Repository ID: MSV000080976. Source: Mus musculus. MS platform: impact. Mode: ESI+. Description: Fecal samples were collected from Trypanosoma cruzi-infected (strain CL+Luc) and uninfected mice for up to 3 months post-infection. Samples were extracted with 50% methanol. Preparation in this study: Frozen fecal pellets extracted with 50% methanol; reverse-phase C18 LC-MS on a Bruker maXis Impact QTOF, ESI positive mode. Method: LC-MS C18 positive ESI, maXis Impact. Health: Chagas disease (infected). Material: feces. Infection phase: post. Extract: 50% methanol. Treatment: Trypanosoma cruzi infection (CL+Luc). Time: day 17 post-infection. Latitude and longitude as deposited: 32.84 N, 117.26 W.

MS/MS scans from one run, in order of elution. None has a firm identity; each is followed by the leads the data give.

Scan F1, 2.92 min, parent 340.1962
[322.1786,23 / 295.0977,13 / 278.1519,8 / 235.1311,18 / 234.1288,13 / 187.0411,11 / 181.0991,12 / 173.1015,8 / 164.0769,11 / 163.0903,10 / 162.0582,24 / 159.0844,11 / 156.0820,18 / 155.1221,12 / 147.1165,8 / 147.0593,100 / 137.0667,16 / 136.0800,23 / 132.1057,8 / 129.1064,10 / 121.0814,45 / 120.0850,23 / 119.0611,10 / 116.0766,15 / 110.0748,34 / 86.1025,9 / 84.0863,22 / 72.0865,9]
No formula scored well. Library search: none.

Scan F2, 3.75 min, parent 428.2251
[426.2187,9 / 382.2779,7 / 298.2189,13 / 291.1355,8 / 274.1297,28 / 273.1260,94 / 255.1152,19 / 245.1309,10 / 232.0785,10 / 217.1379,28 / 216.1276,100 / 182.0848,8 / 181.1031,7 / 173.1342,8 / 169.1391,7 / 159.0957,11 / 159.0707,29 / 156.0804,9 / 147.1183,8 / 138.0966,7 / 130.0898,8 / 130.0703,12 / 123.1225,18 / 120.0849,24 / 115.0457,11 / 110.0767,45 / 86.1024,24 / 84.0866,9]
By mass alone: 173.1342 C13H17+, 147.1183 C11H15+. No formula scored well. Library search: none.

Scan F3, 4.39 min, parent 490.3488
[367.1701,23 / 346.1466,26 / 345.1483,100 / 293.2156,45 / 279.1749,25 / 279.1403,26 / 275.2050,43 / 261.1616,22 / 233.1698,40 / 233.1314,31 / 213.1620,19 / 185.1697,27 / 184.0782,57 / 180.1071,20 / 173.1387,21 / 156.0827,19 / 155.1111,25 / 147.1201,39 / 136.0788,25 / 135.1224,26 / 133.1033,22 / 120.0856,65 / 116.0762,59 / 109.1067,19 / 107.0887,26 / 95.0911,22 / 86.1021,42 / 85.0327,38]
By mass alone: 156.0827 C11H10N+. No formula scored well. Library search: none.

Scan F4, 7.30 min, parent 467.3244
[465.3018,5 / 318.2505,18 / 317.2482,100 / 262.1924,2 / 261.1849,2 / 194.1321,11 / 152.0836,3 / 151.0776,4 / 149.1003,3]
Tentative formulas, best first: C24H43N4O5+ (77% of fragment height). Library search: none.
